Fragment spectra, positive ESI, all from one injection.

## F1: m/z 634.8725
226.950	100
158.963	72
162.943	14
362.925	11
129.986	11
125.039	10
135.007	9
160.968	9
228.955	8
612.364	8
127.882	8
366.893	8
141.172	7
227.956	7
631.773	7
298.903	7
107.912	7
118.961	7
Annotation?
Likely inorganic or metal-containing ion. (p = 0.65). Elutes at 13.4 min.

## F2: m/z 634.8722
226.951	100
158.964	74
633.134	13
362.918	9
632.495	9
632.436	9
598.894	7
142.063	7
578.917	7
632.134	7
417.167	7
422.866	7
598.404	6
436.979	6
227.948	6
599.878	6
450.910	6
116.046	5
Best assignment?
Likely inorganic or metal-containing ion. A better scan would help confirm this. (p = 0.78). Elutes at 13.3 min.

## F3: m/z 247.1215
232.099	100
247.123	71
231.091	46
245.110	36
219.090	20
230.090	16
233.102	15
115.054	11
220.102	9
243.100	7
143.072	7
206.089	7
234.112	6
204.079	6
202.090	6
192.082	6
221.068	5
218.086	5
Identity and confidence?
Likely formula C17H14N2 ([M+H]+, ion C17H15N2+). (p = 0.70). Elutes at 5.0 min.
Chance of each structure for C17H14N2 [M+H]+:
Ellipticine, Cc1c2ccncc2c(C)c2c1[nH]c1ccccc12 0.22
other 0.78
Peaks:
m/z 247.123 C17H15N2+ (precursor)
m/z 232.099 C16H12N2+•
m/z 231.091 C16H11N2+
m/z 115.054 C9H7+

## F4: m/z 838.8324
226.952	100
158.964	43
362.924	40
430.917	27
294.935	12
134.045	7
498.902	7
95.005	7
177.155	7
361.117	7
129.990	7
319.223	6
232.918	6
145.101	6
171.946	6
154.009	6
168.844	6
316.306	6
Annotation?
Probably not a sample metabolite as such: salt cluster ion, C9H8O17F12P2Na7+. A better scan would help confirm this. (p = 0.71). Elutes at 13.4 min.

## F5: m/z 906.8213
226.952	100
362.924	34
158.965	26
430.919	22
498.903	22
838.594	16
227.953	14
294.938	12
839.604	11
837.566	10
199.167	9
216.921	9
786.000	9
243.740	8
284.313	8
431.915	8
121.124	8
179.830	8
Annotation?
Probably not a sample metabolite as such: salt cluster ion, C13H13O26Na14+. A better scan would help confirm this. (p = 0.81). Elutes at 13.2 min.

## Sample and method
Source: Psychotria hoffmannseggiana
Mass spectrometer: impact
Preparation in this study: Plant extracts analysed at 10x, 20x or 100x dilution by LC-MS/MS on a Bruker impact QTOF.
Dose: 100x dilution
Material: plant extract
Project: Psychotria Plant Extracts
Keywords: Psychotria, Plant
MassIVE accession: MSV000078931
